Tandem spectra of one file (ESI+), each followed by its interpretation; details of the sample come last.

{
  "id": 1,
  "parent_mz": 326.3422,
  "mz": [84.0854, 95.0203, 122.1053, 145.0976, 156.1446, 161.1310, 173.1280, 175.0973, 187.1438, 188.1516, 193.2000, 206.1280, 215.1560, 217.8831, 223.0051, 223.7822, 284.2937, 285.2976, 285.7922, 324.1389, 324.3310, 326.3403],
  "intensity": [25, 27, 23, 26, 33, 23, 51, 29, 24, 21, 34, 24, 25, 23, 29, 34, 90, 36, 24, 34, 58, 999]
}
Ion formula probably C21H44NO+. This scan alone may not settle the call. RT = 8.4 min

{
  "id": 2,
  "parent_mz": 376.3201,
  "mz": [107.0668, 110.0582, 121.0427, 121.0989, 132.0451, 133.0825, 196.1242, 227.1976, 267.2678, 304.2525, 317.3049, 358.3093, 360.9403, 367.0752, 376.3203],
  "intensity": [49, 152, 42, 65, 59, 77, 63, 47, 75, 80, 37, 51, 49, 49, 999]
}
Ion formula probably C24H42NO2+. RT = 8.4 min

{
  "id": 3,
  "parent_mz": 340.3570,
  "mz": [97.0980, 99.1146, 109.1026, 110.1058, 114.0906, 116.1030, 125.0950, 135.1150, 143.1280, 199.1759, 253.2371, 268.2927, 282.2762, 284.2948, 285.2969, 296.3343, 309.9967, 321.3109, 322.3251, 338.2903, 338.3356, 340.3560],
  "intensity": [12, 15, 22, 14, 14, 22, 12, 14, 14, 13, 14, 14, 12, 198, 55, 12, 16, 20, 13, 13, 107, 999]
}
The ion is C22H46NO+. RT = 8.5 min

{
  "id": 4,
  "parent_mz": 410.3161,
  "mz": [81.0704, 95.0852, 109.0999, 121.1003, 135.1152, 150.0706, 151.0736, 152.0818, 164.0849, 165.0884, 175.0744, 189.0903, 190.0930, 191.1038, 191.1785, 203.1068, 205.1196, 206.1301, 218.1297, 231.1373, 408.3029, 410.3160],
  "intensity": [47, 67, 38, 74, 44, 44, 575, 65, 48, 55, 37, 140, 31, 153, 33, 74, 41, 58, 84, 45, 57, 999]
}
Low-mass fragments fit 121.1003 C9H13+, 109.0999 C8H13+, 95.0852 C7H11+. No confident formula. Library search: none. RT = 8.5 min

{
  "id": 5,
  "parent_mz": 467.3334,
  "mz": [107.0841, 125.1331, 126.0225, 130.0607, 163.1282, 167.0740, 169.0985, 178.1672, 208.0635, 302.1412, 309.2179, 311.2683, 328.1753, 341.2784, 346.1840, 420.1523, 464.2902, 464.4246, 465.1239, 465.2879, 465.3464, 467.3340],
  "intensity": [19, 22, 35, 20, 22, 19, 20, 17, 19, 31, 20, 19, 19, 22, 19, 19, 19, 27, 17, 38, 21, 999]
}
Ion formula probably C27H47O6+. This scan alone may not settle the call. RT = 8.5 min

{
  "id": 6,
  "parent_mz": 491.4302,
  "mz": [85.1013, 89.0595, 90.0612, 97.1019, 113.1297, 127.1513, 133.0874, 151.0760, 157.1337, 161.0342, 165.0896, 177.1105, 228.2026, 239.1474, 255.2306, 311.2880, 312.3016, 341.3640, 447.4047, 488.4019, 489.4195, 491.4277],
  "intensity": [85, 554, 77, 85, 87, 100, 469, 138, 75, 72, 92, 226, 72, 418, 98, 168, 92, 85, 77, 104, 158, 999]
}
Ion C28H59O6+, likely [M+H]+ of C28H58O6; structure open. RT = 8.5 min

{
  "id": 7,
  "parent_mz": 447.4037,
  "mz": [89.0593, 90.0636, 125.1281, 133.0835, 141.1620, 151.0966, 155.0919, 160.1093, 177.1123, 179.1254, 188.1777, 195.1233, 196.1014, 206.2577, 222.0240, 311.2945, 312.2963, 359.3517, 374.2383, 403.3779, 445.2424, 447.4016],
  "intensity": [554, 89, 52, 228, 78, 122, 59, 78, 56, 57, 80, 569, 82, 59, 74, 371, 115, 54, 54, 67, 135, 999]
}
The ion is C26H55O5+. This scan alone may not settle the call. RT = 8.5 min

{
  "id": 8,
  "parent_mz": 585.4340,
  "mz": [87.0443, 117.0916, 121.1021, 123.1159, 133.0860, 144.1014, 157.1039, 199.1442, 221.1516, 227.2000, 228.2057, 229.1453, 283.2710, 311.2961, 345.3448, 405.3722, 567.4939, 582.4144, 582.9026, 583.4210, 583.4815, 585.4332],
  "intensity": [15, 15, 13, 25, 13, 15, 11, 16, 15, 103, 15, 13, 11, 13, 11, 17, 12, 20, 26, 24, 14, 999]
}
Ion formula probably C33H61O8+. This scan alone may not settle the call. RT = 8.5 min

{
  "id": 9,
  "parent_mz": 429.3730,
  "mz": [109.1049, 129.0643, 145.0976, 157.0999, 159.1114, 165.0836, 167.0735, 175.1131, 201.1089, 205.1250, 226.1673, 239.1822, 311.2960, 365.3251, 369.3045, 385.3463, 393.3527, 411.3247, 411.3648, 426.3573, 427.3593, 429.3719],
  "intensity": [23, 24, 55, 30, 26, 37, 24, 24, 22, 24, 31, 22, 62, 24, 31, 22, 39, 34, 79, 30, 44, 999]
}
Ion formula probably C29H49O2+. This scan alone may not settle the call. RT = 8.5 min

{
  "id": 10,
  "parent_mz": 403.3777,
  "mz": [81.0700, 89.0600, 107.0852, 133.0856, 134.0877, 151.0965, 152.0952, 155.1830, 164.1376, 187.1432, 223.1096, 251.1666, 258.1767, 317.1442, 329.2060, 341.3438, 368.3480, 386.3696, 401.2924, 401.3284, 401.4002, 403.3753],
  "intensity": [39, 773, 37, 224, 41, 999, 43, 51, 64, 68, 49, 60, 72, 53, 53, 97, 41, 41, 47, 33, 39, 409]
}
Ion C24H51O4+, likely [M+H]+ of C24H50O4; structure open. This scan alone may not settle the call. Estimated probability 0.91. RT = 8.6 min.
Possible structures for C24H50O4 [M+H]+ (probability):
2-[2-(2-octadecoxyethoxy)ethoxy]ethanol, CCCCCCCCCCCCCCCCCCOCCOCCOCCO: 0.39
1-[2-[2-(2-nonoxyethoxy)ethoxy]ethoxy]nonane, CCCCCCCCCOCCOCCOCCOCCCCCCCCC: 0.03
none of these: 0.58
Peak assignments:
151.0965 C6H15O4+
403.3753 C24H51O4+ precursor

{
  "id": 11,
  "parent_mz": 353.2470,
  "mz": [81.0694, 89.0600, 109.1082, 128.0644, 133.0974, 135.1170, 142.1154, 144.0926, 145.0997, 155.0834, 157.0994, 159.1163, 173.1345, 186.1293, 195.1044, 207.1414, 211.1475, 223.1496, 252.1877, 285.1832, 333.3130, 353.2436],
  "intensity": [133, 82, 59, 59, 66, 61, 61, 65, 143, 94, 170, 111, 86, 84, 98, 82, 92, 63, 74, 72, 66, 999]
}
Ion formula probably C24H33O2+. RT = 8.6 min

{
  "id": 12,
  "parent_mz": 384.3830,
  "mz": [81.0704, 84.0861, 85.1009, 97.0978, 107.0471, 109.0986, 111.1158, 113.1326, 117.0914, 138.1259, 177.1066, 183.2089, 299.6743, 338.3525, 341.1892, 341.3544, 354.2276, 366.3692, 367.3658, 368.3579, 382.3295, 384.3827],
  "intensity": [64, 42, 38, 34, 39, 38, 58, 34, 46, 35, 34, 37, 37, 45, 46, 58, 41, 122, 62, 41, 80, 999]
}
The ion is C24H50NO2+. RT = 8.6 min

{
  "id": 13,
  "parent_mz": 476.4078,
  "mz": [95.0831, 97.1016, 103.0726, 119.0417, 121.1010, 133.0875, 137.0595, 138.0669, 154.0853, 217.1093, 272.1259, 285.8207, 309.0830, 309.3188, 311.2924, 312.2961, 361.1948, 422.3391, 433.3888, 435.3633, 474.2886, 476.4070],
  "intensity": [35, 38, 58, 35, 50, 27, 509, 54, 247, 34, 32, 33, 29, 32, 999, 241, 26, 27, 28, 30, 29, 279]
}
Ion formula probably C30H54NO3+. Estimated probability 0.60. RT = 8.6 min.
Peak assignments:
121.1010 C9H13+
137.0595 C8H9O2+
154.0853 C8H12NO2+
311.2924 C20H39O2+ (loss of C10H15NO)
476.4070 C30H54NO3+ precursor

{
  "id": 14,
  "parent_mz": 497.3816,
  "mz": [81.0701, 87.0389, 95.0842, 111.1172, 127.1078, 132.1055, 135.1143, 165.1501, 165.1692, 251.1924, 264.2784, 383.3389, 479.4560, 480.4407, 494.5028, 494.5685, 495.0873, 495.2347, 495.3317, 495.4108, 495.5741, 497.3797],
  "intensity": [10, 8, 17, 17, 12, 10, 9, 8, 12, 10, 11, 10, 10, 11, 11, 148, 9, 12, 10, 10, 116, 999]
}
Low-mass fragments fit 95.0842 C7H11+, 81.0701 C6H9+. No confident formula. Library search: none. RT = 8.6 min

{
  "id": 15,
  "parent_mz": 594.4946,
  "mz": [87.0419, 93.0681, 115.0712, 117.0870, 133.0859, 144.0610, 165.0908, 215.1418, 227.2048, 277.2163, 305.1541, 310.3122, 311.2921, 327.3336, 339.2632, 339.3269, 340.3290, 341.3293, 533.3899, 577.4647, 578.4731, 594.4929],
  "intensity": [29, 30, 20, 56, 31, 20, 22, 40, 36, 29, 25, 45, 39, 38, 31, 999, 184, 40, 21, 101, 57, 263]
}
Ion C32H68NO8+, likely [M+NH4]+ of C32H64O8; structure open. Much of the strong signal is not assigned to this ion. RT = 8.6 min

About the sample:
Sample origin: Homo sapiens
MS platform: maXis
Study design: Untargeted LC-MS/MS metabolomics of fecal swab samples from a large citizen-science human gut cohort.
Material: feces
Clinical group: unhealthy (not otherwise specified)
Extract: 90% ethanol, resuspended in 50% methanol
Data set: AmericanGut3K dataset
